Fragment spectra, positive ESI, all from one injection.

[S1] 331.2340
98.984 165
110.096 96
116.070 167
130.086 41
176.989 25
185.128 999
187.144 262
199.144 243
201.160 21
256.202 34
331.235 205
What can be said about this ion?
Small ions: 116.070 C5H10NO2+, 110.096 C7H12N+. Formula: undetermined. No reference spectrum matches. Retention time: 349 s.

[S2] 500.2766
129.055 68 "C6H9O3+"
131.085 76 "C10H11+"
133.086 108
171.116 65 "C13H15+"
173.021 90 "C3H10O6P+"
201.163 144 "C15H21+"
243.211 259 "C18H27+"
257.225 72 "C19H29+"
267.211 340 "C20H27+"
285.221 553 "C20H29O+"
328.262 100 "C22H34NO+"
359.258 999 "C23H35O3+"
457.233 163 "C23H38O7P+"
500.270 130
Annotation?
Probably LPE 20:5, C25H42NO7P, as [M+H]+. Retention time: 528 s.

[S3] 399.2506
98.984 430 "H4O4P+"
101.060 222 "C5H9O2+"
101.096 299 "C6H13O+"
109.101 38
111.044 328 "C6H7O2+"
125.000 204 "C2H6O4P+"
129.054 190 "C6H9O3+"
143.010 441 "C2H8O5P+"
181.079 40
199.073 999 "C6H16O5P+"
213.054 45
227.913 43
243.097 40
299.164 49
What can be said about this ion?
Likely Tri(butoxyethyl)phosphate, CCCCOCCOP(=O)(OCCOCCCC)OCCOCCCC or a close isomer (C18H39O7P, [M+H]+). Likely class: Organic phosphoric acids and derivatives. Retention time: 457 s.
Structure candidates for C18H39O7P [M+H]+, most likely first: Tri(butoxyethyl)phosphate, CCCCOCCOP(=O)(OCCOCCCC)OCCOCCCC 43%; something else 57%

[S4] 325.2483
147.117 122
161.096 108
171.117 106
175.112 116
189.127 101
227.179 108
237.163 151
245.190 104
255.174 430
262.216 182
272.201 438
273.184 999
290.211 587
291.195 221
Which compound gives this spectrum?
Losses from the precursor: H2O + NH3 to 290.211. Formula candidates: C18H33N2O3+ (score 0.52, explains 67%). If right, neutral C18H32N2O3, [M+H]+. Assuming C18H33N2O3+: assigned ions: 290.211 C18H28NO2+, 272.201 C18H26NO+, 262.216 C17H28NO+, 245.190 C17H25O+, 227.179 C17H23+, 175.112 C12H15O+, 171.117 C13H15+, 161.096 C11H13O+, 147.117 C11H15+. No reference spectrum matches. Retention time: 288 s.

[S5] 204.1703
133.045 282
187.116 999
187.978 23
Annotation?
Composition C9H22N3O2+; not identified further. This scan alone may not settle the call. Some main peaks are unassigned, so the spectrum may be mixed. Retention time: 398 s.

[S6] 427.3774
99.032 32
101.060 526 "C5H9O2+"
102.949 30
108.046 37
111.044 999 "C6H7O2+"
129.054 766 "C6H9O3+"
140.831 33
147.065 73 "C6H11O4+"
220.937 33
269.212 62 "C16H29O3+"
398.241 36
What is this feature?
Ion C26H51O4+, likely [M+H]+ of C26H50O4; structure open. Likely class: Fatty Acyls. Retention time: 436 s.
Structure candidates for C26H50O4 [M+H]+, most likely first: bis(8-methylnonyl) hexanedioate, CC(C)CCCCCCCOC(=O)CCCCC(=O)OCCCCCCCC(C)C 21%; didecyl hexanedioate, CCCCCCCCCCOC(=O)CCCCC(=O)OCCCCCCCCCC 8%; bis(5-methyl-2-propan-2-ylhexyl) hexanedioate, CC(C)CCC(COC(=O)CCCCC(=O)OCC(CCC(C)C)C(C)C)C(C)C 3%; something else 68%

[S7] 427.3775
101.060 533 "C5H9O2+"
106.855 36
111.044 999 "C6H7O2+"
129.055 739 "C6H9O3+"
147.066 54
249.850 38
269.209 62
294.329 35
400.361 46
418.175 40
Identity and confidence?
Ion C26H51O4+, likely [M+H]+ of C26H50O4; structure open. Likely class: Fatty Acyls. Retention time: 374 s.
Structure candidates for C26H50O4 [M+H]+, most likely first: bis(8-methylnonyl) hexanedioate, CC(C)CCCCCCCOC(=O)CCCCC(=O)OCCCCCCCC(C)C 21%; didecyl hexanedioate, CCCCCCCCCCOC(=O)CCCCC(=O)OCCCCCCCCCC 8%; bis(5-methyl-2-propan-2-ylhexyl) hexanedioate, CC(C)CCC(COC(=O)CCCCC(=O)OCC(CCC(C)C)C(C)C)C(C)C 3%; something else 68%

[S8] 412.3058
93.070 47 "C7H9+"
95.086 125 "C7H11+"
103.039 38 "C4H7O3+"
107.085 58 "C8H11+"
109.101 116 "C8H13+"
121.101 136 "C9H13+"
123.117 40 "C9H15+"
135.117 83 "C10H15+"
144.102 149 "C7H14NO2+"
145.049 205 "C6H9O4+"
149.132 39 "C11H17+"
191.179 132 "C14H23+"
215.178 30
412.305 999 "C23H42NO5+ precursor"
Which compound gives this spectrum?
Ion formula probably C23H42NO5+. Retention time: 502 s.

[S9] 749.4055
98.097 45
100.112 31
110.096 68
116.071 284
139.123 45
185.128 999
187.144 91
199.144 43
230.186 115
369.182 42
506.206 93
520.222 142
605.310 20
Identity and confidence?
Small ions: 116.071 C5H10NO2+, 110.096 C7H12N+. Formula: undetermined. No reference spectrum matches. Retention time: 520 s.

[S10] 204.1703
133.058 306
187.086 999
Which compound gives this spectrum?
Composition C9H22N3O2+; not identified further. This scan alone may not settle the call. Some main peaks are unassigned, so the spectrum may be mixed. Retention time: 335 s.

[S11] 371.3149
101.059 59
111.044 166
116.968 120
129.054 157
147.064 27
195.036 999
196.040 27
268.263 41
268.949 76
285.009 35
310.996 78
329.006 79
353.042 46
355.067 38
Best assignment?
Composition C22H43O4+; not identified further. Some main peaks are unassigned, so the spectrum may be mixed. Retention time: 323 s.

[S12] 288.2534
106.086 999 "C4H12NO2+"
177.067 53
178.071 191
227.200 383 "C14H27O2+"
270.243 38
288.252 266 "C16H34NO3+ precursor"
Annotation?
Likely Lauryl diethanolamide, CCCCCCCCCCCC(=O)N(CCO)CCO or a close isomer (C16H33NO3, [M+H]+). Likely class: Fatty Acyls. Retention time: 422 s.
Structure candidates for C16H33NO3 [M+H]+, most likely first: Lauryl diethanolamide, CCCCCCCCCCCC(=O)N(CCO)CCO 43%; something else 57%

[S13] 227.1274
95.085 863 "C7H11+"
99.080 267 "C6H11O+"
100.112 248
107.085 190 "C8H11+"
109.101 999 "C8H13+"
111.020 227
121.101 608 "C9H13+"
123.116 264 "C9H15+"
135.116 397 "C10H15+"
149.132 382 "C11H17+"
151.147 242
191.179 803
199.101 225
209.190 574
Annotation?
Ion C12H19O4+, likely [M+H]+ of C12H18O4; structure open. Retention time: 481 s.

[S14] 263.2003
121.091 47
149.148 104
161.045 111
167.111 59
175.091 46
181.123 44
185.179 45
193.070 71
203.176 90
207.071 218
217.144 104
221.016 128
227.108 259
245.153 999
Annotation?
Composition C17H27O2+; not identified further. This scan alone may not settle the call. Some main peaks are unassigned, so the spectrum may be mixed. Retention time: 358 s.

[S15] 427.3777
101.060 391 "C5H9O2+"
111.044 999 "C6H7O2+"
129.055 751 "C6H9O3+"
147.065 41 "C6H11O4+"
156.015 27
180.818 34
223.875 35
265.974 37
269.213 91
298.150 31
373.259 32
Annotation?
Ion C26H51O4+, likely [M+H]+ of C26H50O4; structure open. Likely class: Fatty Acyls. Retention time: 572 s.
Structure candidates for C26H50O4 [M+H]+, most likely first: bis(8-methylnonyl) hexanedioate, CC(C)CCCCCCCOC(=O)CCCCC(=O)OCCCCCCCC(C)C 21%; didecyl hexanedioate, CCCCCCCCCCOC(=O)CCCCC(=O)OCCCCCCCCCC 8%; bis(5-methyl-2-propan-2-ylhexyl) hexanedioate, CC(C)CCC(COC(=O)CCCCC(=O)OCC(CCC(C)C)C(C)C)C(C)C 3%; something else 68%

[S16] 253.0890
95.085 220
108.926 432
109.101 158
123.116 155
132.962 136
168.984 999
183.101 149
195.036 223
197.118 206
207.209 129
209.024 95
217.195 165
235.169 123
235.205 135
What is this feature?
Small ions: 123.116 C9H15+, 109.101 C8H13+, 95.085 C7H11+. Formula: undetermined. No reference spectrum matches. Retention time: 558 s.

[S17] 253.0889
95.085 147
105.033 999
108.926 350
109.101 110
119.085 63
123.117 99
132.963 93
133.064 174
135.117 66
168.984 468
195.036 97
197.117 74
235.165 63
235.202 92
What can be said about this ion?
Small ions: 135.117 C10H15+, 123.117 C9H15+, 119.085 C9H11+, 109.101 C8H13+, 95.085 C7H11+. Formula: undetermined. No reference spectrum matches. Retention time: 480 s.

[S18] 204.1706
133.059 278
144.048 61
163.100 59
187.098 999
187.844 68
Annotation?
Composition C9H22N3O2+; not identified further. This scan alone may not settle the call. Some main peaks are unassigned, so the spectrum may be mixed. Retention time: 463 s.

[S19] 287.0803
97.005 38
177.067 999 "C7H14O3P+"
186.132 22
187.134 32
287.081 739 "C9H21O6P2+ precursor"
Which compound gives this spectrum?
Ion formula probably C9H21O6P2+. Retention time: 290 s.
Structure candidates for C9H20O6P2 [M+H]+, most likely first: CCC1(COP(C)(=O)OC)COP(C)(=O)OC1 47%; something else 53%

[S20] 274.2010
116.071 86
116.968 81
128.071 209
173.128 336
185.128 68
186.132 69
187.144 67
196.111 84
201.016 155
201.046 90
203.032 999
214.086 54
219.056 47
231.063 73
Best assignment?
Small ions: 128.071 C6H10NO2+, 116.071 C5H10NO2+. Formula: undetermined. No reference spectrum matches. Retention time: 302 s.

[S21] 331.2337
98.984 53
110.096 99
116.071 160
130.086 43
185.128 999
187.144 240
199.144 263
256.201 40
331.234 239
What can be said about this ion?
Formula candidates: C15H31N4O4+ (score 0.73, explains 93%). If right, neutral C15H30N4O4, [M+H]+. Assuming C15H31N4O4+: assigned ions: 256.201 C13H26N3O2+, 199.144 C10H19N2O2+, 187.144 C9H19N2O2+, 185.128 C9H17N2O2+, 130.086 C6H12NO2+, 116.071 C5H10NO2+, 110.096 C7H12N+. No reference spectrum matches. Retention time: 279 s.

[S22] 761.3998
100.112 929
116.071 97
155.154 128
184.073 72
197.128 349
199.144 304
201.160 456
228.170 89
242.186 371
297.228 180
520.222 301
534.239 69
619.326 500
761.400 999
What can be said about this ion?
Small ions: 155.154 C9H19N2+, 116.071 C5H10NO2+, 100.112 C6H14N+. Formula: undetermined. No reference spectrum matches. Retention time: 544 s.

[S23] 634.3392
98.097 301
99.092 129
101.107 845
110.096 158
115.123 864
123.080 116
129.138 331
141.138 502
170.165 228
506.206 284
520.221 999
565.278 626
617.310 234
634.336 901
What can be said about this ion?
Small ions: 170.165 C9H20N3+, 141.138 C8H17N2+, 129.138 C7H17N2+, 115.123 C6H15N2+, 110.096 C7H12N+, 101.107 C5H13N2+, 99.092 C5H11N2+, 98.097 C6H12N+. Formula: undetermined. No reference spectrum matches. Retention time: 556 s.

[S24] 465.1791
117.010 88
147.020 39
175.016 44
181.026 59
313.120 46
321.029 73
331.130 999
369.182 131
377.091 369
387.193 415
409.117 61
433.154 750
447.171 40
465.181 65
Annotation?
Losses from the precursor: CH4O to 433.154. Formula candidates: C20H35O8P2+ (score 0.58, explains 100%). If right, neutral C20H34O8P2, [M+H]+. Assuming C20H35O8P2+: fragments: 433.154 C19H31O7P2+, 409.117 C16H27O8P2+, 377.091 C15H23O7P2+, 369.182 C19H30O5P+, 321.029 C11H15O7P2+, 313.120 C15H22O5P+, 181.026 C5H10O5P+, 175.016 C6H8O4P+. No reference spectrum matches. Retention time: 492 s.

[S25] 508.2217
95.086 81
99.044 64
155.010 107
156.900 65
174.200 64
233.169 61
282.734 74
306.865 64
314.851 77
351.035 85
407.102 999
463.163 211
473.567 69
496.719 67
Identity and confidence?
Small ions: 99.044 C5H7O2+, 95.086 C7H11+. Formula: undetermined. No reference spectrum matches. Retention time: 543 s.

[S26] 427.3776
101.060 498 "C5H9O2+"
102.970 36
105.854 30
111.044 999 "C6H7O2+"
124.937 38
129.054 585 "C6H9O3+"
141.844 33
147.065 44 "C6H11O4+"
164.921 43
225.111 29
271.297 31
277.331 30
401.237 32
412.092 47
What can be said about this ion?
Ion C26H51O4+, likely [M+H]+ of C26H50O4; structure open. Likely class: Fatty Acyls. Retention time: 311 s.
Structure candidates for C26H50O4 [M+H]+, most likely first: bis(8-methylnonyl) hexanedioate, CC(C)CCCCCCCOC(=O)CCCCC(=O)OCCCCCCCC(C)C 21%; didecyl hexanedioate, CCCCCCCCCCOC(=O)CCCCC(=O)OCCCCCCCCCC 8%; bis(5-methyl-2-propan-2-ylhexyl) hexanedioate, CC(C)CCC(COC(=O)CCCCC(=O)OCC(CCC(C)C)C(C)C)C(C)C 3%; something else 68%

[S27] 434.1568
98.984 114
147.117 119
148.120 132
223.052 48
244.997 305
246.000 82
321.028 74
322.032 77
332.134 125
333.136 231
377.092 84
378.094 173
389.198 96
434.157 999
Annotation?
Losses from the precursor: C4H8 to 378.094. Small ions: 147.117 C11H15+. Formula: undetermined. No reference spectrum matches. Retention time: 511 s.

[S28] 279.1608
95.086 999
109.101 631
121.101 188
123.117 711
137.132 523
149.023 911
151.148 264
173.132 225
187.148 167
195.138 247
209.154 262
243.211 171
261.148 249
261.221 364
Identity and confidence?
Formula candidates: C13H27O4S+ (score 0.62, explains 72%). If right, neutral C13H26O4S, [M+H]+. Assuming C13H27O4S+: peaks explained: 209.154 C13H21O2+, 195.138 C12H19O2+, 173.132 C13H17+, 151.148 C11H19+, 137.132 C10H17+, 123.117 C9H15+, 121.101 C9H13+, 109.101 C8H13+, 95.086 C7H11+. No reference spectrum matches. Retention time: 516 s.

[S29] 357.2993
115.039 999 "C5H7O3+"
125.152 104
127.102 125
217.089 98
276.073 143
281.166 152
287.005 145
Identity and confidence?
Ion formula probably C21H41O4+. Retention time: 316 s.

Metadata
Sample origin: Mus musculus
Mass spectrometer: LTQ Orbitrap Velos Pro
Preparation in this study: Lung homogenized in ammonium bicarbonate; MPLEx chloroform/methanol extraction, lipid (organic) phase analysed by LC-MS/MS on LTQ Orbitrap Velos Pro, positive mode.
Material: lung
Method: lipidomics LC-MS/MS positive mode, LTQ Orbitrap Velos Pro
Time: 7 days
Title: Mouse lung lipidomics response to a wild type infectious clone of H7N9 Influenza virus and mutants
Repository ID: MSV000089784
